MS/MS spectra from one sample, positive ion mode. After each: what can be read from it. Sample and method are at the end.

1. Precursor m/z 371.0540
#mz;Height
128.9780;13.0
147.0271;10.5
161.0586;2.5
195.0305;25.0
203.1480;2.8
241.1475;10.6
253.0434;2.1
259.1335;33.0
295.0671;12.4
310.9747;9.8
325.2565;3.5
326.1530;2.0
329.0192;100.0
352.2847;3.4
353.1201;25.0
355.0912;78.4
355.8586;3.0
Likely metal adduct ion. This scan alone may not settle the call. Confidence 0.76. Retention 2557 s.

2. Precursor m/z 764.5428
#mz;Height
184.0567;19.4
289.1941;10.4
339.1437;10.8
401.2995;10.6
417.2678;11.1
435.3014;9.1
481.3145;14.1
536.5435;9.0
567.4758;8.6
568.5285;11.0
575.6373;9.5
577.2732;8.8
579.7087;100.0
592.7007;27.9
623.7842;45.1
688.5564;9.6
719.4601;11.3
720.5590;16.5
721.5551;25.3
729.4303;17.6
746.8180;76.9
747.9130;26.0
Best ion formula, uncertain: C40H79NO10P+. Much of the strong signal is not assigned to this ion. Retention 2574 s.

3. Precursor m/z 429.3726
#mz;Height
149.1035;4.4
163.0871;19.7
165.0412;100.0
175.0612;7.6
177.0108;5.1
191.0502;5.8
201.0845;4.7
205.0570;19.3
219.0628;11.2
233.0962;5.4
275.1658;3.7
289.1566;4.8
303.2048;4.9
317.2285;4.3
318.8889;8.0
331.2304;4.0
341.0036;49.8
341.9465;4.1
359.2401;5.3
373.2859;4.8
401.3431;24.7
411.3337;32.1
Composition C29H49O2+; not identified further. This scan alone may not settle the call. Much of the strong signal is not assigned to this ion. Retention 2575 s.

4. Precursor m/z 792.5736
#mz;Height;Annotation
95.0856;8.4;C7H11+
109.1012;5.3;C8H13+
123.1168;4.8;C9H15+
137.1324;2.3;
184.0732;4.0;
198.9741;43.4;
199.9776;2.2;
216.9845;2.9;
239.2369;5.0;C16H31O+
263.2367;5.0;C18H31O+
313.2738;8.5;C19H37O3+
337.2736;8.4;C21H37O3+
535.2417;2.6;
575.5031;100.0;C37H67O4+
Best ion formula, uncertain: C42H83NO10P+. Confidence 0.62. Retention 2582 s.

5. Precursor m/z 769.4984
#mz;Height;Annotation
194.8806;38.7;
313.2894;2.5;
513.2578;2.8;
575.4993;37.9;
597.5031;100.0;C36H70O4P+
598.4645;2.5;
615.5948;4.4;
628.6663;2.4;
751.5494;2.3;
Best ion formula, uncertain: C42H74O10P+. Retention 2589 s.

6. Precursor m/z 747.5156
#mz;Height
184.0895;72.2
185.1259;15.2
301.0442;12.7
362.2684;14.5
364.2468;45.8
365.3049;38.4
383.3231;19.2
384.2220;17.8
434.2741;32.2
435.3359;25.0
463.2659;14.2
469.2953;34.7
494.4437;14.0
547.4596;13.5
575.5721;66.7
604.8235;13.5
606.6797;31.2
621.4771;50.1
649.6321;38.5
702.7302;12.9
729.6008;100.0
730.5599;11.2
Best ion formula, uncertain: C40H76O10P+. This scan alone may not settle the call. Retention 2590 s.

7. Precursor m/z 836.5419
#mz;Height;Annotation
91.0543;11.6;C7H7+
93.0700;7.9;C7H9+
95.0856;15.9;C7H11+
97.1014;7.2;C7H13+
105.0700;7.5;C8H9+
109.1012;14.0;C8H13+
117.0698;7.6;C9H9+
119.0855;11.2;C9H11+
120.9662;7.7;
121.1011;8.1;C9H13+
131.0854;11.8;C10H11+
133.1011;7.1;C10H13+
143.0853;6.5;C11H11+
145.1011;7.0;C11H13+
159.1166;5.9;C12H15+
184.0731;43.2;C5H15NO4P+
207.9979;45.2;
341.3048;24.4;C21H41O3+
651.5334;100.0;
652.5992;6.9;
748.4913;11.3;C42H71NO8P+
749.4940;8.4;
Composition C46H79NO10P+; not identified further. Confidence 1.00. Retention 2592 s.

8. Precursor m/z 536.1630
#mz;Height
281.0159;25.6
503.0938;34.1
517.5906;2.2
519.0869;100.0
Likely siloxane background ion. This scan alone may not settle the call. Confidence 0.93. Retention 2597 s.

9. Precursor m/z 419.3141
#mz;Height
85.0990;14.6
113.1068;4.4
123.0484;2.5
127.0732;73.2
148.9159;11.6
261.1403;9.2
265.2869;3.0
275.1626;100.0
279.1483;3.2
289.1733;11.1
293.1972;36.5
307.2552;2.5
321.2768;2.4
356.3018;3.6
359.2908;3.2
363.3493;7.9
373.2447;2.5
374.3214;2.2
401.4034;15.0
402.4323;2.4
Best ion formula, uncertain: C26H43O4+. This scan alone may not settle the call. Much of the strong signal is not assigned to this ion. Retention 2601 s.

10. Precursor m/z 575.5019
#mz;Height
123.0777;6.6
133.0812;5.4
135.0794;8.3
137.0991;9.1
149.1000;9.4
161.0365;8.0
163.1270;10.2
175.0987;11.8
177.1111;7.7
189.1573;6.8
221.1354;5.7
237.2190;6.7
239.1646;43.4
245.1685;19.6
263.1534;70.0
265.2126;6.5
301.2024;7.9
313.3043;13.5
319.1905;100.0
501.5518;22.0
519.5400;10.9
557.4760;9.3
Composition C37H67O4+; not identified further. This scan alone may not settle the call. Retention 2604 s.

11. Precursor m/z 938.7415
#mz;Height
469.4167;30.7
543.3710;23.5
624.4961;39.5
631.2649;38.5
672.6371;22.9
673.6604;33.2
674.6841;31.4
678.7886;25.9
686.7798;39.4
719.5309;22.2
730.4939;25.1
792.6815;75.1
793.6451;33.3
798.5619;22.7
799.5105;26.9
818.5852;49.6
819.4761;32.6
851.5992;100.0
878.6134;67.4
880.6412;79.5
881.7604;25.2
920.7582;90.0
Best ion formula, uncertain: C58H100NO8+. Another ion of the same compound would help confirm this. Much of the strong signal is not assigned to this ion. Retention 2608 s.

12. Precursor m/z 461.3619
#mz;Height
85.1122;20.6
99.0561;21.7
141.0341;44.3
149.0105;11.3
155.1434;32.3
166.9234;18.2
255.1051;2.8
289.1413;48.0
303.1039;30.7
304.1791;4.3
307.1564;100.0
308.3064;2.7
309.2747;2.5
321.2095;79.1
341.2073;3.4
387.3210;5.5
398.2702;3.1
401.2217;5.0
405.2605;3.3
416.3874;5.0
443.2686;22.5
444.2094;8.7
Composition C29H49O4+; not identified further. This scan alone may not settle the call. Much of the strong signal is not assigned to this ion. Retention 2609 s.

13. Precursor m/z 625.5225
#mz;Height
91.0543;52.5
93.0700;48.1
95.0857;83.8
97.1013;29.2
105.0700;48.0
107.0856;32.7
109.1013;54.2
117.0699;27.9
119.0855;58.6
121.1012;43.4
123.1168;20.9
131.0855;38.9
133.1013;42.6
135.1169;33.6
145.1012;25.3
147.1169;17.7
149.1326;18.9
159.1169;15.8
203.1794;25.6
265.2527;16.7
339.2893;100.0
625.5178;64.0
Small ions: 159.1169 C12H15+, 149.1326 C11H17+, 147.1169 C11H15+, 145.1012 C11H13+, 135.1169 C10H15+, 133.1013 C10H13+, 131.0855 C10H11+, 123.1168 C9H15+, 121.1012 C9H13+, 119.0855 C9H11+, 117.0699 C9H9+, 109.1013 C8H13+, 107.0856 C8H11+, 105.0700 C8H9+, 97.1013 C7H13+, 95.0857 C7H11+, 93.0700 C7H9+, 91.0543 C7H7+. Retention 2612 s.

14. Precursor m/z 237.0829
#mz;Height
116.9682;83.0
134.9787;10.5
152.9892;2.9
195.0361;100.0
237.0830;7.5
Likely calcium adduct ion: CaC8H21O3S+. Confidence 0.93. Retention 2629 s.

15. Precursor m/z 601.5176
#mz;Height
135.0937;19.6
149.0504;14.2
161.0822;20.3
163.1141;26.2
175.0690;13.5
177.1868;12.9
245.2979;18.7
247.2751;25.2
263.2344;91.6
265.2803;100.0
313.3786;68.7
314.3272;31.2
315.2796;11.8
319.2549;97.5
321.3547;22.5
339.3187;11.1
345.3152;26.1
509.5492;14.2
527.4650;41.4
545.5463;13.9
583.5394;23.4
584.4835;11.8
Best ion formula, uncertain: C39H69O4+. Retention 2642 s.

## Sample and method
Organism: Mus musculus
Mass spectrometer: LTQ Orbitrap Velos Pro
Treatment: mock inoculation (PBS)
Method: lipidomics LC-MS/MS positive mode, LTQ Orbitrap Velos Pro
Material: lung
Time: 1 days
Project: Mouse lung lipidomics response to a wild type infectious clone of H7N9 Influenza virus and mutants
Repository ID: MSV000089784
